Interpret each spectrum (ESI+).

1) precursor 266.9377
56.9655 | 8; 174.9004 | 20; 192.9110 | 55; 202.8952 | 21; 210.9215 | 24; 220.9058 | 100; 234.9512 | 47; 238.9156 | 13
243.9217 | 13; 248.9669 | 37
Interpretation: Likely inorganic or metal-containing ion. (p = 0.80). RT = 19 s

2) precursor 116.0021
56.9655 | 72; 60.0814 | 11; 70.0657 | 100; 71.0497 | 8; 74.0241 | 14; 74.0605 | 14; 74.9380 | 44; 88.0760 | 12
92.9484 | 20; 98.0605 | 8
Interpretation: No formula scored well. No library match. RT = 19 s

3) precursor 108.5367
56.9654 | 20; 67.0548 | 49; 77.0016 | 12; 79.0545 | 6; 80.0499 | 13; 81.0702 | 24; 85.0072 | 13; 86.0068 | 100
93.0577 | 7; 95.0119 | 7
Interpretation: No formula scored well. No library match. RT = 19 s

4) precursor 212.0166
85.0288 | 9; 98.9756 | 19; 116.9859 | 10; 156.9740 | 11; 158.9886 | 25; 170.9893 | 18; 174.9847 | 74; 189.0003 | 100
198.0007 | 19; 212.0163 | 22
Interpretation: Small ions: 85.0288 C4H5O2+. No formula scored well. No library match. RT = 20 s

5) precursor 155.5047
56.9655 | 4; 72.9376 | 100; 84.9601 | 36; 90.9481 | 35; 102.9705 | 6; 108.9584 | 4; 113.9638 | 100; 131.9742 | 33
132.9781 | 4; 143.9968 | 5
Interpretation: Likely inorganic or metal-containing ion. (p = 0.80). RT = 20 s

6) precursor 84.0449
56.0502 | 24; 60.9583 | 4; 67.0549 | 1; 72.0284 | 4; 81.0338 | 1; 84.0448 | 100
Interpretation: Precursor loses CO to 56.0502. Small ions: 56.0502 C3H6N+. Tentative formulas, best first: C4H6NO+ 0.09. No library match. RT = 21 s

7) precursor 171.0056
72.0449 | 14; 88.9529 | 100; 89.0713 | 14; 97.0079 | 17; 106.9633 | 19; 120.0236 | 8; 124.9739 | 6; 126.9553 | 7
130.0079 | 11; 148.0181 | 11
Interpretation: Best ion formula, uncertain: C8H4NaO3+. Another ion of the same compound would help confirm this. Some main peaks are unassigned, so the spectrum may be mixed. RT = 21 s

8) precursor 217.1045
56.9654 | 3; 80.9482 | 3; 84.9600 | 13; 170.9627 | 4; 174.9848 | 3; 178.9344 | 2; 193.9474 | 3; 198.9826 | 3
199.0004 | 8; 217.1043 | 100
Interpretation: Likely inorganic or metal-containing ion. This scan alone may not settle the call. (p = 0.78). RT = 21 s

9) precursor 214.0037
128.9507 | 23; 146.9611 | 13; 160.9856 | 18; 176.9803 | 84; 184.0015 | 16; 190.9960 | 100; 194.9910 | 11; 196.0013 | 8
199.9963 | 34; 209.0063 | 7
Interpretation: Likely inorganic or metal-containing ion. (p = 0.80). RT = 21 s

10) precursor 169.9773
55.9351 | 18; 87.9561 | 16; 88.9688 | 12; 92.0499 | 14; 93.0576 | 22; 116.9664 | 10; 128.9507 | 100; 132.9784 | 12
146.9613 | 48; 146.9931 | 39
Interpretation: Likely inorganic or metal-containing ion. (p = 0.80). RT = 22 s

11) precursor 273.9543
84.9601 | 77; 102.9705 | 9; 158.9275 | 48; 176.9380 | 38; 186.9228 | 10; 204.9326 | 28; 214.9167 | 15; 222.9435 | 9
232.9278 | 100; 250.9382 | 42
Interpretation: Likely inorganic or metal-containing ion. (p = 0.80). RT = 22 s

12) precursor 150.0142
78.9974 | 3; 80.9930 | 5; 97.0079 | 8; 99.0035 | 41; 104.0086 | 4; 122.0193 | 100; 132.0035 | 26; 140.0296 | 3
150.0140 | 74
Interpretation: Precursor loses H2O to 132.0035, CO to 122.0193. No formula scored well. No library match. RT = 22 s

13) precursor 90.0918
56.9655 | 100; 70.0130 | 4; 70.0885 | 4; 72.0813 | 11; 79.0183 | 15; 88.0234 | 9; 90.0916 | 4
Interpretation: Best ion formula, uncertain: C4H12NO+. This spectrum alone may not be enough to confirm it. Some main peaks are unassigned, so the spectrum may be mixed. RT = 22 s

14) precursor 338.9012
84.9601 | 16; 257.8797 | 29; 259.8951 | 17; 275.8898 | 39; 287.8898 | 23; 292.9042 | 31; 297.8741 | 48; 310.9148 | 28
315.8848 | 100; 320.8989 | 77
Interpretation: Likely inorganic or metal-containing ion. (p = 0.80). RT = 22 s

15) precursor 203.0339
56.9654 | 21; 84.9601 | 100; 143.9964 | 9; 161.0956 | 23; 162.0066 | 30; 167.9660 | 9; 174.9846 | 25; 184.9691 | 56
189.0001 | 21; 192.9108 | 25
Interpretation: Likely inorganic or metal-containing ion. (p = 0.80). RT = 22 s

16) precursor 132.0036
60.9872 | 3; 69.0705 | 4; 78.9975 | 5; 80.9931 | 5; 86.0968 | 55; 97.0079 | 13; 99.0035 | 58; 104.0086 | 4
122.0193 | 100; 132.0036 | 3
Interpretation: Likely magnesium adduct ion: MgC4H5O2Na+. (p = 0.94). RT = 23 s

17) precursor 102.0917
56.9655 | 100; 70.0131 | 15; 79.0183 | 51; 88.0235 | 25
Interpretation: Best ion formula, uncertain: C5H12NO+. This spectrum alone may not be enough to confirm it. Some main peaks are unassigned, so the spectrum may be mixed. RT = 23 s

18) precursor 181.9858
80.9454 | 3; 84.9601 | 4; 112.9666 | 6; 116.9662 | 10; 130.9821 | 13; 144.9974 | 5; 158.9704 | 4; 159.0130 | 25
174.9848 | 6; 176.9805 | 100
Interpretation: Likely inorganic or metal-containing ion. (p = 0.80). RT = 24 s

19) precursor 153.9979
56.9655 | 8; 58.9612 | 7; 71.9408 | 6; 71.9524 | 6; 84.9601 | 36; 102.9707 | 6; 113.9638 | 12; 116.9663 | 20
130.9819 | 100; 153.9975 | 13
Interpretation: Likely inorganic or metal-containing ion. (p = 0.80). RT = 24 s

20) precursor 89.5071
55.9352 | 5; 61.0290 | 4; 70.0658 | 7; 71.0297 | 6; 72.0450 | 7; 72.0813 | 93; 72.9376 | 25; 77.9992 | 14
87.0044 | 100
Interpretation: No formula scored well. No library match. RT = 24 s

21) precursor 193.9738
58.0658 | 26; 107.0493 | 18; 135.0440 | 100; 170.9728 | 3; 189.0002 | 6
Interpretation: No formula scored well. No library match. RT = 24 s

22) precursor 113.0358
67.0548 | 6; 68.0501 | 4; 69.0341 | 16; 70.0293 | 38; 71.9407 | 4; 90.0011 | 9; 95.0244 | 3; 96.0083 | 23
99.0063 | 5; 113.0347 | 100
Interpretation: Precursor loses NH3 to 96.0083, HNCO to 70.0293. Small ions: 96.0083 C4H2NO2+, 95.0244 C4H3N2O+, 70.0293 C3H4NO+, 69.0341 C4H5O+. No formula scored well. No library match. RT = 24 s

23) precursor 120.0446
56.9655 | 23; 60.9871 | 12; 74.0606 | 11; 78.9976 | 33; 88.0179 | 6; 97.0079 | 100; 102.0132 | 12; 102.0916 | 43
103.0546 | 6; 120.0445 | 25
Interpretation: Best ion formula, uncertain: C7H6NO+. This spectrum alone may not be enough to confirm it. RT = 25 s

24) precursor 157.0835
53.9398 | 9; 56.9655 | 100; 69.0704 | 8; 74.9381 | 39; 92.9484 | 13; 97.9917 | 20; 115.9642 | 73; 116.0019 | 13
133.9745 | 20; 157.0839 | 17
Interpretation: Best ion formula, uncertain: C6H14NaO3+. Another ion of the same compound would help confirm this. Some main peaks are unassigned, so the spectrum may be mixed. RT = 25 s

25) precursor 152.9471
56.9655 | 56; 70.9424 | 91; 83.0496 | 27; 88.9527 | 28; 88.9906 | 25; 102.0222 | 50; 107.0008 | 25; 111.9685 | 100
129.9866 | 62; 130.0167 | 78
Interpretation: No formula scored well. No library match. RT = 25 s

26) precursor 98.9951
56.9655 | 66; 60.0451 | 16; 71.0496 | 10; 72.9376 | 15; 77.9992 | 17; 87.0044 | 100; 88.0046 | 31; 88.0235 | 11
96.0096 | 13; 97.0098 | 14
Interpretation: No formula scored well. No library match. RT = 26 s

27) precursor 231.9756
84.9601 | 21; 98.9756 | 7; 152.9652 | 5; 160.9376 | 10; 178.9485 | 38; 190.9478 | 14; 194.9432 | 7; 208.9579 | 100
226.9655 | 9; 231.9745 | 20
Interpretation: Likely inorganic or metal-containing ion. (p = 0.80). RT = 27 s

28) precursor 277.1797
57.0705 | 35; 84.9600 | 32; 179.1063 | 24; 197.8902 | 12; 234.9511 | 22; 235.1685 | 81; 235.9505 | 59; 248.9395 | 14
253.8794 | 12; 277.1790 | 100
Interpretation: Best ion formula, uncertain: C17H25O3+. This scan alone may not settle the call. RT = 27 s

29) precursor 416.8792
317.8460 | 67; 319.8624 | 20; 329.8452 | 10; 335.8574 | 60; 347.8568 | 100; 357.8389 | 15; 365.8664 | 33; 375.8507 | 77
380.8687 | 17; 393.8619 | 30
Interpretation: Likely inorganic or metal-containing ion. (p = 0.80). RT = 27 s

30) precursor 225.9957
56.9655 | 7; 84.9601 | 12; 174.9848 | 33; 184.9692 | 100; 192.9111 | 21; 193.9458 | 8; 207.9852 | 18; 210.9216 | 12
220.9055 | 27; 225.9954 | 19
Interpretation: Likely inorganic or metal-containing ion. (p = 0.80). RT = 27 s

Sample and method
Instrument: Q Exactive Plus
Material: backyard soil
Extract: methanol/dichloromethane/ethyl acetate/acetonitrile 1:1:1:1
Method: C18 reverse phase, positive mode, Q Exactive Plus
State: OK
Setting: city: McLoud
Study: Universtiy of Oklahoma USA soils 2019
